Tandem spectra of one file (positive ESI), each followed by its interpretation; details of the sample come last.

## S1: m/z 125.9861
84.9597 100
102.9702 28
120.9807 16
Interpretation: Likely calcium adduct ion: CaC3H4NO2+. It comes off at 195 s.

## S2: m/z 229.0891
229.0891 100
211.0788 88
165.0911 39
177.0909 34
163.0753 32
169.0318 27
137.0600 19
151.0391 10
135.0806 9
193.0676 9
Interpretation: Fragments: 211.0788 C11H15O2S+, 177.0909 C11H13O2+, 165.0911 C10H13O2+. Ion formula probably C11H17O3S+. It comes off at 197 s.

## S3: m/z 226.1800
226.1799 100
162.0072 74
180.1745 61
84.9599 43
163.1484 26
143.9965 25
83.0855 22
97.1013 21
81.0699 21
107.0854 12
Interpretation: Ion formula probably C13H24NO2+. It comes off at 206 s.

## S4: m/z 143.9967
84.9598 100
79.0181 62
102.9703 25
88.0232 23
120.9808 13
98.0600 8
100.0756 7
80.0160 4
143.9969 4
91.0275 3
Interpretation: Likely calcium adduct ion: CaC3H6NO3+. It comes off at 210 s.

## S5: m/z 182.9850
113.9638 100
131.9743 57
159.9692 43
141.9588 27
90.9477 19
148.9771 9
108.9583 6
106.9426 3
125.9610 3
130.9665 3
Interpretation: Likely inorganic or metal-containing ion. It comes off at 211 s.

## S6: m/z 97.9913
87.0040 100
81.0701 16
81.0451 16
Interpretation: Likely magnesium adduct ion: MgC2H4NS+. A better scan would help confirm this. It comes off at 211 s.

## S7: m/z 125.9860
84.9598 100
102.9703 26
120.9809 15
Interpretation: Likely calcium adduct ion: CaC3H4NO2+. It comes off at 218 s.

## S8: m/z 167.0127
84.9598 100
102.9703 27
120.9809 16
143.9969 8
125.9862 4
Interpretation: Likely inorganic or metal-containing ion. It comes off at 221 s.

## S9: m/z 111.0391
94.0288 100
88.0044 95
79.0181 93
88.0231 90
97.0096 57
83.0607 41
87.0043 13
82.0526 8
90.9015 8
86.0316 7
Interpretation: No confident match or formula. It comes off at 222 s.

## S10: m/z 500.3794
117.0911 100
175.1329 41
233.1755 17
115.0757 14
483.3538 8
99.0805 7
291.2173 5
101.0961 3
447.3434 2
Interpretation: Likely PPG (8), CC(O)COC(C)COC(C)COC(C)COC(C)COC(C)COC(C)COC(C)CO (C24H50O9, [M+NH4]+). Likely class: Organooxygen compounds. It comes off at 223 s.
Chance of each structure for C24H50O9 [M+NH4]+: 77% PPG (8), CC(O)COC(C)COC(C)COC(C)COC(C)COC(C)COC(C)COC(C)CO; 5% OCCCOCCCOCCCOCCCOCCCOCCCOCCCOCCCO; 4% CC(O)COC(C)COC(C)COC(C)COCC(C)OCC(C)OCC(C)OCC(C)O; 14% none of these

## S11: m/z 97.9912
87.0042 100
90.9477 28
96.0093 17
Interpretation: Likely magnesium adduct ion: MgC2H4NS+. A better scan would help confirm this. It comes off at 234 s.

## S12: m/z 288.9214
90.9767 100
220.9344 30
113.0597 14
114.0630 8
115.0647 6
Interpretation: Likely inorganic or metal-containing ion. It comes off at 236 s.

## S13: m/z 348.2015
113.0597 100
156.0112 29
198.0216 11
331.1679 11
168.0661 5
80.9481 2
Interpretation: [M+NH4]+ of C16H26O7; best candidate, uncertain: Tetraethylene glycol dimethacrylate, C=C(C)C(=O)OCCOCCOCCOCCOC(=O)C(=C)C. It comes off at 238 s.
Chance of each structure for C16H26O7 [M+NH4]+: 51% Tetraethylene glycol dimethacrylate, C=C(C)C(=O)OCCOCCOCCOCCOC(=O)C(=C)C; 5% CC=CC(=O)OCCOCCOCCOCCOC(=O)C=CC; 44% none of these

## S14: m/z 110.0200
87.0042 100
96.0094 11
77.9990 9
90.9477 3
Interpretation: Likely magnesium adduct ion: MgC2H4N3O+. It comes off at 239 s.

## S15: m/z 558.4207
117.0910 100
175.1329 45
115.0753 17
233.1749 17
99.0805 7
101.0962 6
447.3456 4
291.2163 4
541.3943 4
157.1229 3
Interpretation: Assigned ions: 233.1749 C12H25O4+, 175.1329 C9H19O3+, 117.0910 C6H13O2+, 115.0753 C6H11O2+, 101.0962 C6H13O+, 99.0805 C6H11O+. [M+NH4]+ of C27H56O10; best candidate, uncertain: PPG (9), CC(O)COC(C)COC(C)COC(C)COC(C)COC(C)COC(C)COC(C)COC(C)CO. Likely class: Organooxygen compounds. It comes off at 239 s.
Chance of each structure for C27H56O10 [M+NH4]+: 67% PPG (9), CC(O)COC(C)COC(C)COC(C)COC(C)COC(C)COC(C)COC(C)COC(C)CO; 33% none of these

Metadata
Source: Homo sapiens
MS platform: Q Exactive
Study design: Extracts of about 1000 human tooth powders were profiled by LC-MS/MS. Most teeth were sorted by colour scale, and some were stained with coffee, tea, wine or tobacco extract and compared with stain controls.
Extract: methanol-water (1:1)
Material: tooth powder
Clinical group: no disease reported
Method: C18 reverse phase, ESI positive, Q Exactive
Data set: phase2 1000 teeth
MassIVE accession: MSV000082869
